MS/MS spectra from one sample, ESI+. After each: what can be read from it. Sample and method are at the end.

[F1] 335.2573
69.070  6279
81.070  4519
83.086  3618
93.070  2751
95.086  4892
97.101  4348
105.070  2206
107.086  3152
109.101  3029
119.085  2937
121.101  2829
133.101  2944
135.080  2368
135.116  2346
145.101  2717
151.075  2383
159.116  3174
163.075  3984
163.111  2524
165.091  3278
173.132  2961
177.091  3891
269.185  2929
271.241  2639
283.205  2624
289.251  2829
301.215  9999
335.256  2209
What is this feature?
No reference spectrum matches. Formula: undetermined. Low-mass fragments fit 173.132 C13H17+, 163.111 C11H15O+, 159.116 C12H15+, 145.101 C11H13+, 135.116 C10H15+, 135.080 C9H11O+, 133.101 C10H13+, 119.085 C9H11+, 109.101 C8H13+, 107.086 C8H11+, 105.070 C8H9+, 97.101 C7H13+, 95.086 C7H11+, 93.070 C7H9+. Eluted at 51.1 min.

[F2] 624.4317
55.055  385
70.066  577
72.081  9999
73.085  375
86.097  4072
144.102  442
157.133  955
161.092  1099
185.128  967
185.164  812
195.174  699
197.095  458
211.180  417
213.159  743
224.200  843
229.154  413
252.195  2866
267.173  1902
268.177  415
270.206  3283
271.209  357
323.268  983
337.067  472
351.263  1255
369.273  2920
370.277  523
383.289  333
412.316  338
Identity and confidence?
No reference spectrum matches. Formula: undetermined. Low-mass fragments fit 161.092 C6H13N2O3+, 157.133 C8H17N2O+, 86.097 C5H12N+. Eluted at 50.7 min.

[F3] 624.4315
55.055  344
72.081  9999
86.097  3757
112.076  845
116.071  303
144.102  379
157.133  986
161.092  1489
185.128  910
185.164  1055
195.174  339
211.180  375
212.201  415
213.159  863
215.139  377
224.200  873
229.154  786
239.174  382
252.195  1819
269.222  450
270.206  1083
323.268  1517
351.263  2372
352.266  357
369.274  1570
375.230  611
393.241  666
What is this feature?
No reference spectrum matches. Formula: undetermined. Low-mass fragments fit 161.092 C6H13N2O3+, 157.133 C8H17N2O+, 112.076 C6H10NO+. Eluted at 51.0 min.

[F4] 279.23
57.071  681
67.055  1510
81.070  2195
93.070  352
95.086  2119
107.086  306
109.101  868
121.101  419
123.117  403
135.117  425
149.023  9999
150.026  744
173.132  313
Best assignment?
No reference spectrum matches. Formula: undetermined. Low-mass fragments fit 109.101 C8H13+. Eluted at 51.0 min.

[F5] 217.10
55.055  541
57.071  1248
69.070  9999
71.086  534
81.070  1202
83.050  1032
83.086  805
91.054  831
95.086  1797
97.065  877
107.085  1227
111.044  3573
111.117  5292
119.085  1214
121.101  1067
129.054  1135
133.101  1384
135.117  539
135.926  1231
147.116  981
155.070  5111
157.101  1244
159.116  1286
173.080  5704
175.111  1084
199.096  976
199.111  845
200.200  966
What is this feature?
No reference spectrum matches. Formula: undetermined. Low-mass fragments fit 135.117 C10H15+, 111.117 C8H15+, 111.044 C6H7O2+, 107.085 C8H11+, 97.065 C6H9O+, 95.086 C7H11+, 91.054 C7H7+, 83.086 C6H11+, 81.070 C6H9+. Eluted at 50.6 min.

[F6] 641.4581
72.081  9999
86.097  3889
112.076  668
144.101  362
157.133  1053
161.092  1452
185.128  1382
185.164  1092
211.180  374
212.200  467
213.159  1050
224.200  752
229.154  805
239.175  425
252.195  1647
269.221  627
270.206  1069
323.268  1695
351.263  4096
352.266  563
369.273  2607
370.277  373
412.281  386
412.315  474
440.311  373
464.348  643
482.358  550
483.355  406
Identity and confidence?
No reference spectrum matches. Formula: undetermined. Low-mass fragments fit 161.092 C6H13N2O3+, 157.133 C8H17N2O+, 112.076 C6H10NO+, 86.097 C5H12N+. Eluted at 51.1 min.

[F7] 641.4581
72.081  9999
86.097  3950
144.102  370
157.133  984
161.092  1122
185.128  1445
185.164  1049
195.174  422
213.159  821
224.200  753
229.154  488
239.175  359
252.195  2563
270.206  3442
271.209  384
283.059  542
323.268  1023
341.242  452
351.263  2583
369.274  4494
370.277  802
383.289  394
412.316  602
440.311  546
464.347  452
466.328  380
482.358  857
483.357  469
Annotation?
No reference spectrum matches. Formula: undetermined. Low-mass fragments fit 161.092 C6H13N2O3+, 157.133 C8H17N2O+. Eluted at 50.7 min.

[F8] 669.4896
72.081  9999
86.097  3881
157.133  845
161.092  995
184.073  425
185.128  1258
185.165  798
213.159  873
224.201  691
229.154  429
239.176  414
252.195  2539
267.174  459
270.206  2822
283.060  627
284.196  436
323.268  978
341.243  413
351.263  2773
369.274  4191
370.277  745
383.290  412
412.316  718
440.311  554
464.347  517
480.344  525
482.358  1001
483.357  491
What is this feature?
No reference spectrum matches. Formula: undetermined. Low-mass fragments fit 161.092 C6H13N2O3+, 157.133 C8H17N2O+. Eluted at 50.7 min.

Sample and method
Organism or sample type: Aspergillus wentii
Acquired on: Q Exactive
Study: FAC-MS A terreus
